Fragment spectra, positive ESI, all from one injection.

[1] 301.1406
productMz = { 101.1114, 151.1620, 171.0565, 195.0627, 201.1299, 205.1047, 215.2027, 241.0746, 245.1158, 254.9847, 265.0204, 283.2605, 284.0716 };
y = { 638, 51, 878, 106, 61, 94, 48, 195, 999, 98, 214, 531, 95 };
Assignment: Tentative composition C16H22NaO4+. A better scan would help confirm this. RT 1564 s.

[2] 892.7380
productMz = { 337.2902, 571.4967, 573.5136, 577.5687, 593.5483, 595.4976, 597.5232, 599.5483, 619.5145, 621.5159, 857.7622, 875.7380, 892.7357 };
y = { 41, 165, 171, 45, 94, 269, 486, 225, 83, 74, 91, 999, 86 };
ion = ["C25H37+", "C37H65NO3+•", "C37H67NO3+•", "C42H73+", "C38H73O4+", "C39H65NO3+•", "C40H69O3+", "", "", "", "", "C57H97NO5+•", "C57H98NO6+ precursor"]
Assignment: Tentative composition C57H98NO6+. RT 1566 s.

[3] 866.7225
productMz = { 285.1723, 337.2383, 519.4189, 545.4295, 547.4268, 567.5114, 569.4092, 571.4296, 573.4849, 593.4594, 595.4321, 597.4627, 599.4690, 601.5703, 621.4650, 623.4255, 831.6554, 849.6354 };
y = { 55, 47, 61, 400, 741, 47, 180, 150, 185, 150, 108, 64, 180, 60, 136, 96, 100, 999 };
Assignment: Tentative composition C55H96NO6+. Some main peaks are unassigned, so the spectrum may be mixed. RT 1569 s.

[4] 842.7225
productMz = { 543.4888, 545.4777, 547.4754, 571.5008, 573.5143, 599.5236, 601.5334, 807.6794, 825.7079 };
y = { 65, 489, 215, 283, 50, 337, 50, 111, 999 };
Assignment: Tentative composition C53H96NO6+. RT 1571 s.

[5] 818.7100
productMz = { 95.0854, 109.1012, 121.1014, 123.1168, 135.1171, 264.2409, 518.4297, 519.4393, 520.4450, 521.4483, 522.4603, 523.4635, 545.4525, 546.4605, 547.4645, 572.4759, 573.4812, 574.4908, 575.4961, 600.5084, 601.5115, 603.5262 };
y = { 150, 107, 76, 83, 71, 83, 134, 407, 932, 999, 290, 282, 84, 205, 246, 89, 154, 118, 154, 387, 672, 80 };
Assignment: Small ions: 135.1171 C10H15+, 123.1168 C9H15+, 121.1014 C9H13+, 109.1012 C8H13+, 95.0854 C7H11+. RT 1571 s.

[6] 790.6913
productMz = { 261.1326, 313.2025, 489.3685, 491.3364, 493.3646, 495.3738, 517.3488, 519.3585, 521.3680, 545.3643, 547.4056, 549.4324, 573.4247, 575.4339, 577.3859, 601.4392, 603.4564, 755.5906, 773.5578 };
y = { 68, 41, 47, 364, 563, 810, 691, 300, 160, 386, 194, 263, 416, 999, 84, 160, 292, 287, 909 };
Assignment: Tentative composition C49H92NO6+. Some main peaks are unassigned, so the spectrum may be mixed. RT 1575 s.

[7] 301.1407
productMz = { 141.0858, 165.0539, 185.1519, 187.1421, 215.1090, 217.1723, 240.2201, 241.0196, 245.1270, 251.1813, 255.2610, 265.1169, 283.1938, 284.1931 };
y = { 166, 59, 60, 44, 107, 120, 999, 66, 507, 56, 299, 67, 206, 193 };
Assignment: Tentative composition C16H22NaO4+. A better scan would help confirm this. Some main peaks are unassigned, so the spectrum may be mixed. RT 1575 s.

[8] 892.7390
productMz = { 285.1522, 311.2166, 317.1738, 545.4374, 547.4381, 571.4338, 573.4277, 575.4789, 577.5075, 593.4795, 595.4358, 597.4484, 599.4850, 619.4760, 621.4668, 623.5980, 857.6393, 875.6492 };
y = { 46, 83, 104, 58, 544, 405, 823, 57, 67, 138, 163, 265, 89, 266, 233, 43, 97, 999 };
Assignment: Tentative composition C57H98NO6+. RT 1577 s.

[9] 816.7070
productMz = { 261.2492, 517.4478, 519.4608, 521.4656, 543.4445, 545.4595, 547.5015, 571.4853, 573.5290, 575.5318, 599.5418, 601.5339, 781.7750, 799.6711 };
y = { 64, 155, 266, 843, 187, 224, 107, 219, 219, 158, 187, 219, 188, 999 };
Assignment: Composition C51H94NO6+; not identified further. RT 1579 s.

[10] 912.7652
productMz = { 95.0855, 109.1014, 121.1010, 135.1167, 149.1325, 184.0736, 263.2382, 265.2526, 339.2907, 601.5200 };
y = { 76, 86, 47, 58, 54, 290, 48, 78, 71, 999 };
ion = ["C7H11+", "C8H13+", "C9H13+", "C10H15+", "C11H17+", "C9H12O4+•", "C18H31O+", "C18H33O+", "C21H39O3+", "C39H69O4+"]
Assignment: Tentative composition C57H102NO7+. RT 1580 s.

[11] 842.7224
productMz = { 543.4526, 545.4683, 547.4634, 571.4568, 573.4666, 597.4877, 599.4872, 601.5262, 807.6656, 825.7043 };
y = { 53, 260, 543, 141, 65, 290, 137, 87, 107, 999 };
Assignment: Composition C53H96NO6+; not identified further. A better scan would help confirm this. RT 1582 s.

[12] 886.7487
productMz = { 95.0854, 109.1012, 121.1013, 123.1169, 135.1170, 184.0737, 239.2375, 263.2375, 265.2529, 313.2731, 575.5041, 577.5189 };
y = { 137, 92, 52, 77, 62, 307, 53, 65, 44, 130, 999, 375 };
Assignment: Small ions: 135.1170 C10H15+, 123.1169 C9H15+, 121.1013 C9H13+, 109.1012 C8H13+, 95.0854 C7H11+. RT 1583 s.

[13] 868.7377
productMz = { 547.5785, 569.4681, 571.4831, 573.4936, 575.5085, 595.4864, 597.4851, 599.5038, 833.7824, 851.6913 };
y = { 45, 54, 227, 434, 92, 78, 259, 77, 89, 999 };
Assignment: Composition C55H98NO6+; not identified further. RT 1587 s.

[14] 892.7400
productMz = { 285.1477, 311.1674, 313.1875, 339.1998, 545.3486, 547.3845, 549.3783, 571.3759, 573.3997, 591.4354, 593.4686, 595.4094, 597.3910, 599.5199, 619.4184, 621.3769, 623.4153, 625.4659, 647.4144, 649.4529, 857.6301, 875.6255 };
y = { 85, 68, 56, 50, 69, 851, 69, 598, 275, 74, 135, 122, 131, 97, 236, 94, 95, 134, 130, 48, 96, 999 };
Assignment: Composition C57H98NO6+; not identified further. A better scan would help confirm this. Some main peaks are unassigned, so the spectrum may be mixed. RT 1588 s.

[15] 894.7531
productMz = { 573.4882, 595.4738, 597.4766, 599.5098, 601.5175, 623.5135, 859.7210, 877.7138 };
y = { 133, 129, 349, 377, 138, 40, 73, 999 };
ion = ["C37H65O4+", "C39H63O4+", "C38H63NO4+•", "", "C39H69O4+", "", "C57H95O5+", ""]
Assignment: Composition C57H100NO6+; not identified further. Class: Glycerolipids. RT 1592 s.

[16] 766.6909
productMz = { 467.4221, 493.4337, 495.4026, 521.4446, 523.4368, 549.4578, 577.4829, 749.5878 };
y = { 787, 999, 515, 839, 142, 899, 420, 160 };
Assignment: Composition C47H92NO6+; not identified further. RT 1593 s.

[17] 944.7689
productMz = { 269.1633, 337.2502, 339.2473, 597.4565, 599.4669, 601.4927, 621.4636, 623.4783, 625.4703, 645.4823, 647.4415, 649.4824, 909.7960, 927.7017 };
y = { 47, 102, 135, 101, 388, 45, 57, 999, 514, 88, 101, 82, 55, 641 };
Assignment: Composition C61H102NO6+; not identified further. A better scan would help confirm this. Some main peaks are unassigned, so the spectrum may be mixed. RT 1597 s.

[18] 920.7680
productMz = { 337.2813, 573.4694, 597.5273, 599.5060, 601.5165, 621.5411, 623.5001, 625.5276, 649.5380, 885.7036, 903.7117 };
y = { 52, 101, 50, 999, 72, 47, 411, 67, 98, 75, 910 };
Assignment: Composition C59H102NO6+; not identified further. RT 1597 s.

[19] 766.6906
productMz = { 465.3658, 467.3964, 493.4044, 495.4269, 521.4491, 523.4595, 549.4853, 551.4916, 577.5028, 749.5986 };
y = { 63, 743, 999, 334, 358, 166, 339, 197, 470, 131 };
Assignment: Composition C47H92NO6+; not identified further. RT 1601 s.

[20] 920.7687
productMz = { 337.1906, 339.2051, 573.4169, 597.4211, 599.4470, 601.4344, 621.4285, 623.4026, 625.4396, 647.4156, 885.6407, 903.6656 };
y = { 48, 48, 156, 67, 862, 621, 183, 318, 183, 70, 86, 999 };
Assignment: Tentative composition C59H102NO6+. Some main peaks are unassigned, so the spectrum may be mixed. RT 1605 s.

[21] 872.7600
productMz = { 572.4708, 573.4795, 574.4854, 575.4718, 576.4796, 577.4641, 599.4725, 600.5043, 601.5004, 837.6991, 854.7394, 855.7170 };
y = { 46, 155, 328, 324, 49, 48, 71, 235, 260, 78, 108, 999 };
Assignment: Composition C55H100NO6+; not identified further. What was isolated is the M+2 isotope of that ion. RT 1606 s.

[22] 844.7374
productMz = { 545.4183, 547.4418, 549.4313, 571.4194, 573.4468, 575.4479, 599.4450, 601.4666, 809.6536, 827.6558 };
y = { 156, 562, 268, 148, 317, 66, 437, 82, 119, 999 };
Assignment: Composition C53H98NO6+; not identified further. A better scan would help confirm this. Some main peaks are unassigned, so the spectrum may be mixed. RT 1607 s.

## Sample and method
Instrument: LTQ Velos ETD
Preparation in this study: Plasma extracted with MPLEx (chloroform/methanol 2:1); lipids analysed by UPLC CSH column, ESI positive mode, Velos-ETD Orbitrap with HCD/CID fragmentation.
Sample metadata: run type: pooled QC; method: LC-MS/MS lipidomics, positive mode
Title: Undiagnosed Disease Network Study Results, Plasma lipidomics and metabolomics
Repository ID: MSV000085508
